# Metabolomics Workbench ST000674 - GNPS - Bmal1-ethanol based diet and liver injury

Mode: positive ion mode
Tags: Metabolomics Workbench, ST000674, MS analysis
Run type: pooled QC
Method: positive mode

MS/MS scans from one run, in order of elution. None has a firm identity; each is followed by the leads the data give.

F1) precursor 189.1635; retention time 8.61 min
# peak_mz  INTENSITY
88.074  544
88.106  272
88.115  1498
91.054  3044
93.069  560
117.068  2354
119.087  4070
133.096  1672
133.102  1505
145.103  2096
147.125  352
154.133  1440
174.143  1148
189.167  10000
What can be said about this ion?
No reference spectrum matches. Formula: undetermined. Neutral losses: C4H8 to 133.102. Small ions: 133.102 C10H13+, 91.054 C7H7+. Commonly read as 91.054 (benzyl or tropylium), though other structures fit.

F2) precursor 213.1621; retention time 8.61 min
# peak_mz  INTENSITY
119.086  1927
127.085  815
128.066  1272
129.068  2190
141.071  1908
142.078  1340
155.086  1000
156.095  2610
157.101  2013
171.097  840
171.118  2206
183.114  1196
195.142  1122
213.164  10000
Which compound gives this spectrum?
Best ion formula, uncertain: C16H21+. This scan alone may not settle the call. Estimated probability 0.85.

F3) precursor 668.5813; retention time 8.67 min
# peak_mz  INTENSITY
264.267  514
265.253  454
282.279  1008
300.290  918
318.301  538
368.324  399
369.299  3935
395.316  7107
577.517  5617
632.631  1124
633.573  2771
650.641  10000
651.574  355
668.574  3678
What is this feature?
Ion formula C40H78NO6+; adduct and structure open. Estimated probability 0.94.

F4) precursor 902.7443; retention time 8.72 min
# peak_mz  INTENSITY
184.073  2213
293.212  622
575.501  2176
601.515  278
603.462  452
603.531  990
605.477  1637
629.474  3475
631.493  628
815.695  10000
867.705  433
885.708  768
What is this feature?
Ion formula C55H100NO8+; adduct and structure open.

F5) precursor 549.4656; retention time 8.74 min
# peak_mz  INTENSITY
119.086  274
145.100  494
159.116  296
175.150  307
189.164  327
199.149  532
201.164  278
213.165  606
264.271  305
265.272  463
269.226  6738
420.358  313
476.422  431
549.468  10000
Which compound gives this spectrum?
Tentatively VAE 18:2, CCCCCC=CCC=CCCCCCCCC(=O)OCC=C(C)C=CC=C(C)C=CC1=C(C)CCCC1(C)C or a related isomer (C38H60O2, [M+H]+). Estimated probability 0.58.
Ranked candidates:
VAE 18:2, CCCCCC=CCC=CCCCCCCCC(=O)OCC=C(C)C=CC=C(C)C=CC1=C(C)CCCC1(C)C as [M+H]+ 0.58
CCCCCCC(O)CC=CCCCCCCCC(=O)OCC=C(C)C=CC=C(C)C=CC1=C(C)CCCC1(C)C as [M+H-H2O]+ 0.06
CCCCCC=CCC=CCCCCCCC(CC=C(C)C=CC=C(C)C=CC1=C(C)CCCC1(C)C)C(=O)O as [M+H]+ 0.04
something else 0.32

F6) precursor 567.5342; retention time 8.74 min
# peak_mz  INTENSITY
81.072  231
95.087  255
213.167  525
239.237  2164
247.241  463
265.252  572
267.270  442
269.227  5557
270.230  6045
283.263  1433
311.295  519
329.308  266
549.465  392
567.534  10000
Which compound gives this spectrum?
Ion formula C36H71O4+; adduct and structure open. This ion alone may not settle the call. Estimated probability 0.93.

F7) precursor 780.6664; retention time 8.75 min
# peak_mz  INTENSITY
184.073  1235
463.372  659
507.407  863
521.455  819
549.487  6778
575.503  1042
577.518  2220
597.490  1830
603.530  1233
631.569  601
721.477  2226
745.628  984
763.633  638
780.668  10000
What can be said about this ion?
Likely formula C47H86O7 ([M+NH4]+, ion C47H90NO7+). Estimated probability 0.75.

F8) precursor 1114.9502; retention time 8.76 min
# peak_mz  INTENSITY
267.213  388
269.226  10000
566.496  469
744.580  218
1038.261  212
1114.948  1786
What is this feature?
Likely VAE 18:2, CCCCCC=CCC=CCCCCCCCC(=O)OCC=C(C)C=CC=C(C)C=CC1=C(C)CCCC1(C)C or a close isomer (C38H60O2, [2M+NH4]+). This ion alone may not settle the call. Estimated probability 0.71.

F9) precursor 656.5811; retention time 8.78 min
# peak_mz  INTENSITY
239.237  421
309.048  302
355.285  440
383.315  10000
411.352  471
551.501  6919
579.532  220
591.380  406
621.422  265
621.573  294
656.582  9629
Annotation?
Likely formula C39H74O6 ([M+NH4]+, ion C39H78NO6+). This scan alone may not settle the call. Estimated probability 0.91.

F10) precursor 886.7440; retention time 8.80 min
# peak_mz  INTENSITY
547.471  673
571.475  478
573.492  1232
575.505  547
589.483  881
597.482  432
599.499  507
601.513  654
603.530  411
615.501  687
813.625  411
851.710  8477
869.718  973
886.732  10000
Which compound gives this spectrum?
Best ion formula, uncertain: C55H100NO7+.

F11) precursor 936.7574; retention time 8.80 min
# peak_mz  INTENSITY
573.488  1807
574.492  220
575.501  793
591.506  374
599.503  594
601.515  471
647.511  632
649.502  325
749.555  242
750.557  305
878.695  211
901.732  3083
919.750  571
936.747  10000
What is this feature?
Best ion formula, uncertain: C59H102NO7+. This scan alone may not settle the call. Estimated probability 0.71.

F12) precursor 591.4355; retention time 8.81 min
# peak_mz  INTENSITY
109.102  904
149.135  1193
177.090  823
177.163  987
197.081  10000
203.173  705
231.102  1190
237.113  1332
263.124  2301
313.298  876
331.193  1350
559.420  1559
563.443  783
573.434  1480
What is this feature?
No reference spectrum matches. Tentative formulas, best first: C34H59N2O6+, score 0.20. Small ions: 109.102 C8H13+.

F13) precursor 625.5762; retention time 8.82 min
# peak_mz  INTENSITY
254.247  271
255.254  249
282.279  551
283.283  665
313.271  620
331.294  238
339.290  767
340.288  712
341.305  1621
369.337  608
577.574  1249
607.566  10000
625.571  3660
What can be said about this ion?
Best ion formula, uncertain: C39H77O5+.

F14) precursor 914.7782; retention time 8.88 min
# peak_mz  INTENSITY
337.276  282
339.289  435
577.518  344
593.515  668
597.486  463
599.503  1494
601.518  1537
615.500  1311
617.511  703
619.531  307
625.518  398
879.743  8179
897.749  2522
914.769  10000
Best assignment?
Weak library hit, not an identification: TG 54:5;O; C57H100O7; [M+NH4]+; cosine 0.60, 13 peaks. Formula: undetermined. Neutral losses: H2O + NH3 to 879.743.

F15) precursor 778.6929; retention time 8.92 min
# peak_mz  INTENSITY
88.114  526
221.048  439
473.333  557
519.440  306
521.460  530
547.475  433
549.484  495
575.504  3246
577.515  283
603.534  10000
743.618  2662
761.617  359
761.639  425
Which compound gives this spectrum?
Likely formula C48H88O6 ([M+NH4]+, ion C48H92NO6+). Estimated probability 0.79.

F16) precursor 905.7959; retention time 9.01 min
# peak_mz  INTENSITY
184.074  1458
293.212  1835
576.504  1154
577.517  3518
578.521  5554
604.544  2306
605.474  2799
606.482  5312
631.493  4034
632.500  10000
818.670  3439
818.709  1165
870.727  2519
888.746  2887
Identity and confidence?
Best ion formula, uncertain: C55H105N2O7+. This ion alone may not settle the call.

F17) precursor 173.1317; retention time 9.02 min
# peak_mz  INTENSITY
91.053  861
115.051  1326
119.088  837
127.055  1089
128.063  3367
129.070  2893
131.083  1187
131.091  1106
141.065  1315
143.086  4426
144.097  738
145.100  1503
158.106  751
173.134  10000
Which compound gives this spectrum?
Ion formula C13H17+; adduct and structure open. This scan alone may not settle the call.

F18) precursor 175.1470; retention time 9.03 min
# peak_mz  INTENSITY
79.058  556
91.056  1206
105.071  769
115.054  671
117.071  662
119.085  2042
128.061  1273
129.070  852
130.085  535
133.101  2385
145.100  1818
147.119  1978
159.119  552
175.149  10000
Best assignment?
Best ion formula, uncertain: C13H19+. This scan alone may not settle the call.

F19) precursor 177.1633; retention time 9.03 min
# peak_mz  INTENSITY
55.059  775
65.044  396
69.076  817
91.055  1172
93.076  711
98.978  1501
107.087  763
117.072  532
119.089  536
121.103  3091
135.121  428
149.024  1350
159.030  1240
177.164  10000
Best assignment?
Ion formula C13H21+; adduct and structure open. This scan alone may not settle the call.

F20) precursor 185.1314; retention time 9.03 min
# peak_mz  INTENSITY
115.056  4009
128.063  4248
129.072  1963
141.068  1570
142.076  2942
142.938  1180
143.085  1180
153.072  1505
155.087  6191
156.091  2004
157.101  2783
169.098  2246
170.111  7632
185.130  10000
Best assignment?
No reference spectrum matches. Formula: undetermined. Neutral losses: C2H4 to 157.101, C3H6 to 143.085. Small ions: 157.101 C12H13+.

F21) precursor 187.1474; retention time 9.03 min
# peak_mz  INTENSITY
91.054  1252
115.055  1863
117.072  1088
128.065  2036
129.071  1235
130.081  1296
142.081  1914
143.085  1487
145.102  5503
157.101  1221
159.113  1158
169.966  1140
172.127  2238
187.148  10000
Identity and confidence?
Best ion formula, uncertain: C14H19+. The call may need more than this one scan.

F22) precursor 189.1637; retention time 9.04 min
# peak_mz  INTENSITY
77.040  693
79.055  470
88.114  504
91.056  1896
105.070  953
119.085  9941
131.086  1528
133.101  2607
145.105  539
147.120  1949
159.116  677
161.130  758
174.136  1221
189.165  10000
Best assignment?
Best ion formula, uncertain: C14H21+. The call may need more than this one scan. Estimated probability 0.63.

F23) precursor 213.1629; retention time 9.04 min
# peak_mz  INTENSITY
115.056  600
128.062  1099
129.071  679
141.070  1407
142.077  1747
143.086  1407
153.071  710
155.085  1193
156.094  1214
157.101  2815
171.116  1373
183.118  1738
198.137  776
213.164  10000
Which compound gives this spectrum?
Best ion formula, uncertain: C16H21+. Estimated probability 0.78.

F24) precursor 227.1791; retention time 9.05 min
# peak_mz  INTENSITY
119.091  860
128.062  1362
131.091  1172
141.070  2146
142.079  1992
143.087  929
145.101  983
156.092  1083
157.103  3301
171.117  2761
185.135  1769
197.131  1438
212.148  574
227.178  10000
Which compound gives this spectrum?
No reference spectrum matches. Formula: undetermined. Neutral losses: C4H8 to 171.117. Small ions: 171.117 C13H15+, 145.101 C11H13+, 143.087 C11H11+, 141.070 C11H9+.

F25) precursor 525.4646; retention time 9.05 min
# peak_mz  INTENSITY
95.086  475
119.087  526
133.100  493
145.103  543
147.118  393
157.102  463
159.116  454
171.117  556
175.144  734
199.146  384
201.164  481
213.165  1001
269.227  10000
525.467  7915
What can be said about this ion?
Tentatively VAE 16:0, CCCCCCCCCCCCCCCC(=O)OCC=C(C)C=CC=C(C)C=CC1=C(C)CCCC1(C)C or a related isomer (C36H60O2, [M+H]+). Class: Prenol lipids. Estimated probability 0.59.
Ranked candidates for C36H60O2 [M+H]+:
VAE 16:0, CCCCCCCCCCCCCCCC(=O)OCC=C(C)C=CC=C(C)C=CC1=C(C)CCCC1(C)C 0.59
C=CC(C)=CC=CC(C)=CC=C1C(C)CC(OC(=O)CCCCCCCCCCCCCCC)CC1(C)C (in silico) 0.05
CC=C(C)C=CC=C(C)C=CC1=C(C)CCC(OC(=O)CCCCCCCCCCCCCCC)C1(C)C 0.03
something else 0.33

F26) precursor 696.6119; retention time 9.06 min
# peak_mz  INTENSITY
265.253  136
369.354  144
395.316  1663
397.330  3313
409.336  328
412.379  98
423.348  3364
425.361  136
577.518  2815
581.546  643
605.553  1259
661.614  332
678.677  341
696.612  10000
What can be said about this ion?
Best ion formula, uncertain: C42H82NO6+.

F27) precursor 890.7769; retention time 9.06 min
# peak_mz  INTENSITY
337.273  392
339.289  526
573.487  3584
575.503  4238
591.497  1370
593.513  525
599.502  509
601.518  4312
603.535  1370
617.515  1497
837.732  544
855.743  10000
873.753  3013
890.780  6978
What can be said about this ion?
Best ion formula, uncertain: C55H104NO7+.

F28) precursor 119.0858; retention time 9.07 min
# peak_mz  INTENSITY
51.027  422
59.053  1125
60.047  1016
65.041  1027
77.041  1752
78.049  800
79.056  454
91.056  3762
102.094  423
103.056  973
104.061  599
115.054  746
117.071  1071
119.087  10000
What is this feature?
Best ion formula, uncertain: C9H11+. May be an in-source fragment.

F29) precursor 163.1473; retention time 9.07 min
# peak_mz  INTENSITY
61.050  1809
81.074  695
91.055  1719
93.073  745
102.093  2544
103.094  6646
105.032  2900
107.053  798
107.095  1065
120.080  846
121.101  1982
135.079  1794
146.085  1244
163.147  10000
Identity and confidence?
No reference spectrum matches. Formula: undetermined. Neutral losses: C3H6 to 121.101. Small ions: 121.101 C9H13+, 102.093 C5H12NO+, 91.055 C7H7+. Commonly read as 91.055 (benzyl or tropylium), though other structures fit.
